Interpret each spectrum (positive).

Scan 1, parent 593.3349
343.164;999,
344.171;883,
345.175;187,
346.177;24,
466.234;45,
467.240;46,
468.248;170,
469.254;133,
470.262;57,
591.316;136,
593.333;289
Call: C33H45N4O6+; most likely C33H44N4O6 as [M+H]+. No structure assigned. Likely class: Tetrapyrroles and derivatives. Confidence 0.88. Retention 4.1 min.
Peaks:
344.171 C22H22N3O+
466.234 C31H32NO3+
468.248 C31H34NO3+
469.254 C28H37O6+
593.333 C33H45N4O6+ (precursor)
Candidates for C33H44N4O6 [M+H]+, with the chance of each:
CCC1=C(C)C(=O)NC1CC1=NC(=Cc2[nH]c(CC3NC(=O)C(CC)C3C)c(C)c2CCC(=O)O)C(CCC(=O)O)=C1C (in silico): 0.12
CCC=C(C)C(Cc1[nH]c(C=C2N=C(CC3NC(=O)C(C)=C3CC)C(C)=C2CCC(=O)O)c(CCC(=O)O)c1C)NC=O: 0.04
other: 0.84

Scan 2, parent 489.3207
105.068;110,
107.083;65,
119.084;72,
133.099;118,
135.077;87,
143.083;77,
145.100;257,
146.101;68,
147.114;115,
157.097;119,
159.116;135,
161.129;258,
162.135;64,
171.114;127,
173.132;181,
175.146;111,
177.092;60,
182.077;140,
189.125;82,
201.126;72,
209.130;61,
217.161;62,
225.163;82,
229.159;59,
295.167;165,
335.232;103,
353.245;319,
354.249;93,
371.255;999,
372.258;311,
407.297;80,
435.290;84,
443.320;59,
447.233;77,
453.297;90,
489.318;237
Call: Fragments with one fitting formula: 171.114 C13H15+, 159.116 C12H15+, 145.100 C11H13+, 143.083 C11H11+, 119.084 C9H11+. Retention 4.5 min.

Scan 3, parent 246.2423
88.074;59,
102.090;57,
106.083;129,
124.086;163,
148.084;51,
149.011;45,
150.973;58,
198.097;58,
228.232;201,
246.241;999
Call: Composition C14H32NO2+; not identified further. This scan alone may not settle the call. Retention 4.5 min.

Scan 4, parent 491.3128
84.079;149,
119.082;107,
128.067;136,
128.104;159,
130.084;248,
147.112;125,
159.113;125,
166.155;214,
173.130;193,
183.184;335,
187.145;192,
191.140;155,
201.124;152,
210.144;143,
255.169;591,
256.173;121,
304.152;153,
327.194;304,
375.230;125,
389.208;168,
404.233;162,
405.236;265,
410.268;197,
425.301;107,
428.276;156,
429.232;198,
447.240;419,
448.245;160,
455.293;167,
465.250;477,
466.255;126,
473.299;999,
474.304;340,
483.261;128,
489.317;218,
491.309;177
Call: Ion formula probably C27H43N2O6+. Confidence 0.60. Retention 4.9 min.
Peaks:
84.079 C5H10N+
128.104 C7H14NO+
130.084 C6H12NO2+
147.112 C6H15N2O2+
173.130 C13H17+
183.184 C11H23N2+
187.145 C14H19+
191.140 C13H19O+
201.124 C14H17O+
255.169 C13H23N2O3+
304.152 C17H22NO4+
375.230 C26H31O2+
428.276 C26H38NO4+ (loss of CH5NO2)
429.232 C24H33N2O5+ (loss of C3H10O)
447.240 C24H35N2O6+ (loss of C3H8)
473.299 C27H41N2O5+ (loss of H2O)
491.309 C27H43N2O6+ (precursor)
Candidates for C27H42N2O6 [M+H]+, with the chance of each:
CC12CCC(=O)C=C1CCC1C2C(O)CC2(C)C1CCC2(O)C(=O)COC(=O)C(N)CCCCN: 0.45
other: 0.55

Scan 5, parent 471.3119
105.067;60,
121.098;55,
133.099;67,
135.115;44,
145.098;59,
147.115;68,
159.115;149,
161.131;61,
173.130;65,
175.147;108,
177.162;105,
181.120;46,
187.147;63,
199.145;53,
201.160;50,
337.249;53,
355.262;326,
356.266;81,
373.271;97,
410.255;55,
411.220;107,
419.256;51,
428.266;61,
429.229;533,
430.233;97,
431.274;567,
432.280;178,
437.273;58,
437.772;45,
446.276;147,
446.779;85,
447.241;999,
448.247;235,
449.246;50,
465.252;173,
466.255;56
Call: Composition C29H43O5+; not identified further. This scan alone may not settle the call. Some main peaks are unassigned, so the spectrum may be mixed. Retention 4.9 min.

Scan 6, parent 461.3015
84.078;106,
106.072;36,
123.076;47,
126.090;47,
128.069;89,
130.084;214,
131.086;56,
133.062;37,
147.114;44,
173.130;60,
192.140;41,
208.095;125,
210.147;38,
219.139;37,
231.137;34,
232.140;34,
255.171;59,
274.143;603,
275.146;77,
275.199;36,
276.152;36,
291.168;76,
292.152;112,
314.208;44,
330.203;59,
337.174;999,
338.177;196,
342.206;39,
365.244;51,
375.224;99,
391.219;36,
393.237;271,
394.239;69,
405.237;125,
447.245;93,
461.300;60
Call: C26H41N2O5+; most likely C26H40N2O5 as [M+H]+. No structure assigned. This scan alone may not settle the call. Confidence 0.82. Retention 5.0 min.
Peaks:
123.076 C3H11N2O3+
126.090 C7H12NO+
128.069 C6H10NO2+
130.084 C6H12NO2+
147.114 C11H15+
173.130 C13H17+
208.095 C11H14NO3+
255.171 C18H23O+
291.168 C16H23N2O3+
292.152 C16H22NO4+
314.208 C20H28NO2+
330.203 C20H28NO3+
337.174 C17H25N2O5+
365.244 C25H33O2+ (loss of CH8N2O3)
375.224 C21H31N2O4+ (loss of C5H10O)
405.237 C22H33N2O5+ (loss of C4H8)
461.300 C26H41N2O5+ (precursor)

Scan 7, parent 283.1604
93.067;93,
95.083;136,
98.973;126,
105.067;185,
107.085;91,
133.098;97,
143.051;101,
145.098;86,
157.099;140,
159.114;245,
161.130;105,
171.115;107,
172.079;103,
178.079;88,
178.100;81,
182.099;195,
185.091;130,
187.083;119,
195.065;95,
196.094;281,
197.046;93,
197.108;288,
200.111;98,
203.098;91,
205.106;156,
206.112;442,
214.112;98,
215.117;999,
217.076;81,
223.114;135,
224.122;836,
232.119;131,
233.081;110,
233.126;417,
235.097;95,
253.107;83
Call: No annotation. Retention 5.0 min.

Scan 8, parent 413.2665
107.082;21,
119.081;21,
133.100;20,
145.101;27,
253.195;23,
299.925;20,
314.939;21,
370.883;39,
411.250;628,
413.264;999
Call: Ion formula probably C24H38NaO4+. This scan alone may not settle the call. Retention 5.7 min.

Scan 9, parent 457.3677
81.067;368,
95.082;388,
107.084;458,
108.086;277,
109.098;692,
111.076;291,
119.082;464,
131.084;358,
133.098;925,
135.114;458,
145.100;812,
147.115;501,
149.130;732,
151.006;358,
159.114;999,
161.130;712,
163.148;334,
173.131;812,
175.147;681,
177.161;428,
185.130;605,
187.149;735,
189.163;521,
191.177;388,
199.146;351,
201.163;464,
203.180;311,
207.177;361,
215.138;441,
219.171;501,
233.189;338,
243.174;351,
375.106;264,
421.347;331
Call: C30H49O3+; most likely C30H48O3 as [M+H]+. No structure assigned. This scan alone may not settle the call. Confidence 0.71. Retention 5.9 min.
Peaks:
107.084 C8H11+
131.084 C10H11+
133.098 C10H13+
135.114 C10H15+
145.100 C11H13+
147.115 C11H15+
149.130 C11H17+
159.114 C12H15+
161.130 C12H17+
173.131 C13H17+
175.147 C13H19+
177.161 C13H21+
185.130 C14H17+
191.177 C14H23+
199.146 C15H19+
201.163 C15H21+
219.171 C15H23O+
233.189 C16H25O+

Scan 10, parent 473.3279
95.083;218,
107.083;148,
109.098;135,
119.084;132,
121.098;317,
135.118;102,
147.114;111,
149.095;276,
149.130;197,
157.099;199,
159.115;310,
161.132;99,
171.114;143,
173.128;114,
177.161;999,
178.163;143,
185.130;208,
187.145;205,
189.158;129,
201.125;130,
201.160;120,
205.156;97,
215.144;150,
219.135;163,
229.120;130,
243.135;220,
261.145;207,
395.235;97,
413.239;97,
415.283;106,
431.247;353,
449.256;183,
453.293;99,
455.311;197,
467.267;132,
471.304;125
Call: C29H45O5+; most likely C29H44O5 as [M+H]+. No structure assigned. This scan alone may not settle the call. Confidence 0.76. Retention 5.9 min.
Peaks:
119.084 C9H11+
149.095 C10H13O+
149.130 C11H17+
157.099 C12H13+
159.115 C12H15+
171.114 C13H15+
177.161 C13H21+
185.130 C14H17+
187.145 C14H19+
201.125 C14H17O+
205.156 C14H21O+
219.135 C14H19O2+
229.120 C15H17O2+
243.135 C16H19O2+
261.145 C16H21O3+
415.283 C26H39O4+ (loss of C3H6O)
455.311 C29H43O4+ (loss of H2O)

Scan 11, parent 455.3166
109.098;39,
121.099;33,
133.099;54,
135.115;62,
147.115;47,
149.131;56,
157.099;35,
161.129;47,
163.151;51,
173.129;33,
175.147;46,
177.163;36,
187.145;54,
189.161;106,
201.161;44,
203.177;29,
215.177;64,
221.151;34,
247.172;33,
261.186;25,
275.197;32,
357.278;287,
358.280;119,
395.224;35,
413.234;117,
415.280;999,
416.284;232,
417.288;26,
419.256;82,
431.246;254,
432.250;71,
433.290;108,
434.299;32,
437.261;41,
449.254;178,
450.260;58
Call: Fragments with one fitting formula: 149.131 C11H17+, 135.115 C10H15+. Formula candidates: C29H43O4+ 0.18. Retention 5.9 min.

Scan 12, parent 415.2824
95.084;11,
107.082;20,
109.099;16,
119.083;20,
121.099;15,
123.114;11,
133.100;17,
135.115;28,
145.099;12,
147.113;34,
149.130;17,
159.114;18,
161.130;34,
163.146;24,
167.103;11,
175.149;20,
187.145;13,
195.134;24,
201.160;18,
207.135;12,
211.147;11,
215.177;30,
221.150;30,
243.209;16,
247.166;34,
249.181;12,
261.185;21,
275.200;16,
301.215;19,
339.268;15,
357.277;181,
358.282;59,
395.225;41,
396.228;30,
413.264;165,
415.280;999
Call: Composition C24H40NaO4+; not identified further. Retention 6.0 min.

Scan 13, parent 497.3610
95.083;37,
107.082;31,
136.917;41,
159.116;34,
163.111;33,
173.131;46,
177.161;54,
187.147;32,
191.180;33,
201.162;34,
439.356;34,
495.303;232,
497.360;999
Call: Fragments with one fitting formula: 173.131 C13H17+, 163.111 C11H15O+, 159.116 C12H15+. Retention 6.4 min.

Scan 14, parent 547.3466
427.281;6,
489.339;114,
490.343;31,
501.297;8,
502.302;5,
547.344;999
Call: Formula candidates: C28H51O10+ 0.44. Retention 6.6 min.

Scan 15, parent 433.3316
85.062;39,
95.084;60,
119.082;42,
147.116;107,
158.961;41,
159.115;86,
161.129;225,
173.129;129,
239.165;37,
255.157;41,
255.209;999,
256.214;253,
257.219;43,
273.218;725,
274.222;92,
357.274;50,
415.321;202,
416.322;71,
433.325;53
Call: [M+H]+ of C27H44O4; a weak lead is Barbourgenin, CC1C2C(CC3C4CCC5CC(O)CCC5(C)C4CCC32C)OC12CCC(CO)CO2 or something close to it. Confidence 0.50. Retention 7.0 min.
Peaks:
95.084 C7H11+
159.115 C12H15+
161.129 C12H17+
255.157 C14H23O4+
255.209 C19H27+
273.218 C19H29O+
357.274 C24H37O2+ (loss of C3H8O2)
433.325 C27H45O4+ (precursor)

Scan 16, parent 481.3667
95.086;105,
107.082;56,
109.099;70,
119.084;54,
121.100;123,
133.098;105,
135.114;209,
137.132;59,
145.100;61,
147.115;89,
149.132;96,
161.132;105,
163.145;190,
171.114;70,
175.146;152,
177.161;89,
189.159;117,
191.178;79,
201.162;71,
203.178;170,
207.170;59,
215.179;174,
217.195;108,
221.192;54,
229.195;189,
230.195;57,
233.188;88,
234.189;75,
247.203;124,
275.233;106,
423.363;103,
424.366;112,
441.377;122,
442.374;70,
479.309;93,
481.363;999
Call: C30H50NaO3+; most likely C30H50O3 as [M+Na]+. No structure assigned. Confidence 0.84. Retention 7.3 min.
Peaks:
109.099 C8H13+
119.084 C9H11+
121.100 C9H13+
135.114 C10H15+
145.100 C11H13+
147.115 C11H15+
149.132 C11H17+
163.145 C12H19+
171.114 C13H15+
175.146 C13H19+
191.178 C14H23+
201.162 C15H21+
203.178 C15H23+
233.188 C16H25O+
247.203 C17H27O+
481.363 C30H50NaO3+ (precursor)

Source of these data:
Organism or sample type: Mus musculus
Acquired on: maXis
Preparation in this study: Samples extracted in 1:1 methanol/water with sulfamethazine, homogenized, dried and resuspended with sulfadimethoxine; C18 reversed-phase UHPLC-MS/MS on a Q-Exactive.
Material: feces
Time: day 5 of C21
Genotype: TH-Cre
Treatment: activating DREADD virus with C21
Repository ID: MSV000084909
